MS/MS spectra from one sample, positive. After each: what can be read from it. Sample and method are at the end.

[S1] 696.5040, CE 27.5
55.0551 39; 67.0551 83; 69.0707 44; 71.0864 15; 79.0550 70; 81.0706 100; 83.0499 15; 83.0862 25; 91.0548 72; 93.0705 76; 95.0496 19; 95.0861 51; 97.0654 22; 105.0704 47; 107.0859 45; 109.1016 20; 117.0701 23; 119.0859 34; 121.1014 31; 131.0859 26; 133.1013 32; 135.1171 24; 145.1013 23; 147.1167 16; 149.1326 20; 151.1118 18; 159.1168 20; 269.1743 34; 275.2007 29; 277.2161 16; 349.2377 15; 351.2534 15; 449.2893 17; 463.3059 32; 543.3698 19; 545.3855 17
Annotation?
Small ions: 93.0705 C7H9+, 91.0548 C7H7+, 81.0706 C6H9+. Formula: undetermined. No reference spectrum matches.

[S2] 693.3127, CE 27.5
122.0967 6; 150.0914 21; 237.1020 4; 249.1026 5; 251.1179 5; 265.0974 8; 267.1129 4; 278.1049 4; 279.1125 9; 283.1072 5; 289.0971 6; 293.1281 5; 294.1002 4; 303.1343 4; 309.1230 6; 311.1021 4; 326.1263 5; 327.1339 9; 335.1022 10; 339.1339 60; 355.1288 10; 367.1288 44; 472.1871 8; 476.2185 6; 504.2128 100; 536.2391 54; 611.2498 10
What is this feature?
Ion formula probably C36H45N4O10+. Estimated probability 0.61.
Chance of each structure for C36H44N4O10 [M+H]+: COC(=O)CCc1c(C2c3[nH]c(Cc4[nH]c(C=O)c(C)c4CCO)c(C)c3C(=O)C2C(=O)OC)[nH]c(CC2NC(=O)C(C(O)CO)=C2C)c1C (in silico): 0.07 | COC(=O)C1C(=O)c2c([nH]c(Cc3[nH]c(C=O)c(C)c3CCCO)c2C)C1c1[nH]c(CC2NC(=O)C(C(O)CO)=C2C)c(C)c1CCC(=O)O (in silico): 0.03 | none of these: 0.90

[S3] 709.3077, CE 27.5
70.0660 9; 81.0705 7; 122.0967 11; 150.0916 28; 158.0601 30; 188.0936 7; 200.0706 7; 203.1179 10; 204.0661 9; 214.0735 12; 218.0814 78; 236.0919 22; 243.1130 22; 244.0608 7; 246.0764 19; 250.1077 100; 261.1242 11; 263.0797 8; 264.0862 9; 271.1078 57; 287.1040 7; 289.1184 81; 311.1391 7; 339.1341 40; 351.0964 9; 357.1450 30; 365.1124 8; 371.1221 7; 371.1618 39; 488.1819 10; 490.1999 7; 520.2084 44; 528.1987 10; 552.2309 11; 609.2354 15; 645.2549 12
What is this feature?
Small ions: 158.0601 C10H8NO+, 150.0916 C9H12NO+, 122.0967 C8H12N+. Formula: undetermined. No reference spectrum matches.

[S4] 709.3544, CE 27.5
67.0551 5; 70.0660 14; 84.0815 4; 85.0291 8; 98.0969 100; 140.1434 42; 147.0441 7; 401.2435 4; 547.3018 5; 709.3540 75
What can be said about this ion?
Small ions: 140.1434 C9H18N+, 98.0969 C6H12N+, 85.0291 C4H5O2+. Ranked ion formulas (unconfirmed): C35H53N2O13+, score 0.22. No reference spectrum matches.

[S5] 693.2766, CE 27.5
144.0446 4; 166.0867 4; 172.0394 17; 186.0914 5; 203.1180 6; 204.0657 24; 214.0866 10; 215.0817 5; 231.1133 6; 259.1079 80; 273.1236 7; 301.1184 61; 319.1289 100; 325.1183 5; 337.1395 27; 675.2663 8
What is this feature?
Ion formula probably C35H41N4O11+. Estimated probability 0.71.

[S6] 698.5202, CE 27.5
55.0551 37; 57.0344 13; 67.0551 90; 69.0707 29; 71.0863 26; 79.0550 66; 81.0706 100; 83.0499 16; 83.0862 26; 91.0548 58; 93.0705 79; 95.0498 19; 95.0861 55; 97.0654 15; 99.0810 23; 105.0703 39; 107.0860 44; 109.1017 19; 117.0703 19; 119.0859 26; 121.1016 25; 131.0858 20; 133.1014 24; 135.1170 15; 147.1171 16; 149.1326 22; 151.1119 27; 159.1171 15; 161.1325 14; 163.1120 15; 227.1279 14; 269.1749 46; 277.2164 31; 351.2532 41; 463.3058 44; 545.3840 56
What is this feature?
Small ions: 93.0705 C7H9+, 81.0706 C6H9+, 79.0550 C6H7+. Formula: undetermined. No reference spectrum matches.

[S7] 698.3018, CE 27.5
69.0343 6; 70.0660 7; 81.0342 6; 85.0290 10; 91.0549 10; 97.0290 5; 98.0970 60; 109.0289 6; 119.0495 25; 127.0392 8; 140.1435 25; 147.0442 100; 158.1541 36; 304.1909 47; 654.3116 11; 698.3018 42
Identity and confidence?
Ion C33H48NO15+, likely [M+H]+ of C33H47NO15; structure open. Estimated probability 0.85.

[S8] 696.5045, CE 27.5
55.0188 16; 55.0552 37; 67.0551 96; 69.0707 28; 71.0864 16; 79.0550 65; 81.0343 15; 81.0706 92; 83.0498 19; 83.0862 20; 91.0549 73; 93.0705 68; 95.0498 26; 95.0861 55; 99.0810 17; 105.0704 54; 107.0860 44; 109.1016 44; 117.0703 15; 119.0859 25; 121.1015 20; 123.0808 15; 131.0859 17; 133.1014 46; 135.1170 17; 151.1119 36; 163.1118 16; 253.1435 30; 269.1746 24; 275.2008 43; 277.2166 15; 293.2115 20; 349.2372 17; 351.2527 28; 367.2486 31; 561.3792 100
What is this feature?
Small ions: 93.0705 C7H9+, 91.0549 C7H7+, 81.0706 C6H9+. Formula: undetermined. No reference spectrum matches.

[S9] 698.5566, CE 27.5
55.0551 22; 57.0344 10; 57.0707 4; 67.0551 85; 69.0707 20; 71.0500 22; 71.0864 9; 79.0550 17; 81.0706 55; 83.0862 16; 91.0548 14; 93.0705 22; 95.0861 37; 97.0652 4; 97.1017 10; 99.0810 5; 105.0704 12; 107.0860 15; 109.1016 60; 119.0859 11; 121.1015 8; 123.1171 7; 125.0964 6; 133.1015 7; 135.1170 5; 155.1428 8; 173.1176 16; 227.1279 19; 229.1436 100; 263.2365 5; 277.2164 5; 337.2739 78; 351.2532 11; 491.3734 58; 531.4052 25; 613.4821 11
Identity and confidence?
Ion formula probably C40H76NO8+. Estimated probability 0.77.

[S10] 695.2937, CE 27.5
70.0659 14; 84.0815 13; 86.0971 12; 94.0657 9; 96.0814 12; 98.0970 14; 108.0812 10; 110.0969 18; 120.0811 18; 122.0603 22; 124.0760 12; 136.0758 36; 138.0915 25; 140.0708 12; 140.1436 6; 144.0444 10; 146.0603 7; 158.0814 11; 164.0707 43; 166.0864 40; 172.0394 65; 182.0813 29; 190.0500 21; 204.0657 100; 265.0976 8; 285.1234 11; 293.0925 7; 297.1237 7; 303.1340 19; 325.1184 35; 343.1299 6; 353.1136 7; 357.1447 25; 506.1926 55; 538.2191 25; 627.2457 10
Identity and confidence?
Ion C35H43N4O11+, likely [M+H]+ of C35H42N4O11; structure open. Estimated probability 0.86.

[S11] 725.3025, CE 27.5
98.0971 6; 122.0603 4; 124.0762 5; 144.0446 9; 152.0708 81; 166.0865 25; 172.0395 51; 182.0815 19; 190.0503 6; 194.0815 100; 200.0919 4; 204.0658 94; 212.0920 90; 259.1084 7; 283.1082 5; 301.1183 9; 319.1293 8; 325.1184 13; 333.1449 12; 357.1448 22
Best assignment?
Small ions: 152.0708 C8H10NO2+, 98.0971 C6H12N+. Formula: undetermined. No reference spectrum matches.

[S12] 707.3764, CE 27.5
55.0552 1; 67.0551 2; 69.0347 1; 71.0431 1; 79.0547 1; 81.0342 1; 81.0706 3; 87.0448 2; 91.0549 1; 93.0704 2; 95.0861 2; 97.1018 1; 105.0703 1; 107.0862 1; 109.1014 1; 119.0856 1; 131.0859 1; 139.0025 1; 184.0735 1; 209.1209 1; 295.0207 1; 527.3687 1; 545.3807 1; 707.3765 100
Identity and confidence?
Small ions: 93.0704 C7H9+, 87.0448 C4H7O2+, 81.0706 C6H9+. Formula: undetermined. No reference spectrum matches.

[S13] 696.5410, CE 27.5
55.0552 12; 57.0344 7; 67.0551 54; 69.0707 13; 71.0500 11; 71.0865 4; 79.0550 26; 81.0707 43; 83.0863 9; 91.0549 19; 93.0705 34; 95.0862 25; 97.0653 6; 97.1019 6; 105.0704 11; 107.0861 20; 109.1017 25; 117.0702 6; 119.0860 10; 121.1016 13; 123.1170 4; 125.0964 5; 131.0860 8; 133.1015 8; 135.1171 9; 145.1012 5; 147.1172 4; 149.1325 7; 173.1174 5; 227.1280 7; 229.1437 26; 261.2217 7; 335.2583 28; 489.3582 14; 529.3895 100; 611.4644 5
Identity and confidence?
Ion C40H74NO8+, likely [M+NH4]+ of C40H70O8; structure open. Estimated probability 0.72.

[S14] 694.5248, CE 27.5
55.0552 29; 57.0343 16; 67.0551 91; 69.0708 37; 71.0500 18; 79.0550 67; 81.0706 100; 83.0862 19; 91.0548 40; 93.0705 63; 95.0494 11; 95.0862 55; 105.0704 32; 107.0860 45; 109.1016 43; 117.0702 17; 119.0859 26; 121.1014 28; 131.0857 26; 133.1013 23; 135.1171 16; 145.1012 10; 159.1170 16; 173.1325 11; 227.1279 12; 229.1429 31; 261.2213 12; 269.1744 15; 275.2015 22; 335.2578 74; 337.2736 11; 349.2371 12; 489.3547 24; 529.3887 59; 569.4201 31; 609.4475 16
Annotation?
Small ions: 93.0705 C7H9+, 81.0706 C6H9+, 79.0550 C6H7+. Formula: undetermined. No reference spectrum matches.

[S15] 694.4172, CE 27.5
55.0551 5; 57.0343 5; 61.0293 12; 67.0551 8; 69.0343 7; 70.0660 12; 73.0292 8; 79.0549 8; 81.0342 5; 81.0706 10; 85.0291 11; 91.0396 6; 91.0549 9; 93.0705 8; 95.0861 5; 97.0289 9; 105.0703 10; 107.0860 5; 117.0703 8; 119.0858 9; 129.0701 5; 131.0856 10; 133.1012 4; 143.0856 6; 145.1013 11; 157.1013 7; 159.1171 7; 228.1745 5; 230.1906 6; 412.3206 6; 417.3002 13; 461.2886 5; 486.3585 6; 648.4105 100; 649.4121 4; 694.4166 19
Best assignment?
Small ions: 145.1013 C11H13+, 131.0856 C10H11+, 85.0291 C4H5O2+. Formula: undetermined. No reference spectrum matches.

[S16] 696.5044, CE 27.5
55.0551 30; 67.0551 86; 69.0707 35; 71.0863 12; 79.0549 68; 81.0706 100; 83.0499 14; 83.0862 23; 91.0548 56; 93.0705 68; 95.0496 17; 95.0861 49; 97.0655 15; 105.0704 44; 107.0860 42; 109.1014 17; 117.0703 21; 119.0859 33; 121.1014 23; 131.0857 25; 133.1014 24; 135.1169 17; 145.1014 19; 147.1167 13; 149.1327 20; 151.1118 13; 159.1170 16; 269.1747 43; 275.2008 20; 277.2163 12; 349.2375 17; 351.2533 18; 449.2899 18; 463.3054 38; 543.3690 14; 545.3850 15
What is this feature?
Small ions: 93.0705 C7H9+, 81.0706 C6H9+, 79.0549 C6H7+. Formula: undetermined. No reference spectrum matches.

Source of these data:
Organism listed for the study: Sedum alfredii
Acquired on: Q Exactive
Study: Reference metabolome of Sedum alfredii, several tissues, redundant spectra removed
